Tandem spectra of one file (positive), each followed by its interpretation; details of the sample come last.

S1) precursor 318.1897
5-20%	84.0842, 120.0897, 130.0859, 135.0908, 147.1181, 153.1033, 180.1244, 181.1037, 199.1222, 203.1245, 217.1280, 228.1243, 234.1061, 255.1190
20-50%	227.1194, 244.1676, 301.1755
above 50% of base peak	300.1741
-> Tentative composition C15H28NO6+. This spectrum alone may not be enough to confirm it. Some main peaks are unassigned, so the spectrum may be mixed. It comes off at 124 s.

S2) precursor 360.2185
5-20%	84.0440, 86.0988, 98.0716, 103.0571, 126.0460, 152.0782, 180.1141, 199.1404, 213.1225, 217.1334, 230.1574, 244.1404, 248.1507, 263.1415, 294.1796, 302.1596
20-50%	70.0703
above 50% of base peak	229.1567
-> Tentative composition C21H30NO4+. It comes off at 129 s.

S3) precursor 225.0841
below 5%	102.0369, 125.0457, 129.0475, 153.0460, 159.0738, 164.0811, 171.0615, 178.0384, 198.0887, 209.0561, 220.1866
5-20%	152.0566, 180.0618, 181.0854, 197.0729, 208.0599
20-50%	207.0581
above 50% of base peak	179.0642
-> Tentative composition C13H10N3O+. What was isolated is the M+1 isotope of that ion. It comes off at 175 s.

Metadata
Species: Pseudomonas aeruginosa
MS platform: microTOF LC
Study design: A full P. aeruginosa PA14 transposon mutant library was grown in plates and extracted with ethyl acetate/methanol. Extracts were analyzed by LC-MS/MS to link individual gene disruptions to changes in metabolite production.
Strain: PA14
Extract: ethyl acetate/methanol
Genotype: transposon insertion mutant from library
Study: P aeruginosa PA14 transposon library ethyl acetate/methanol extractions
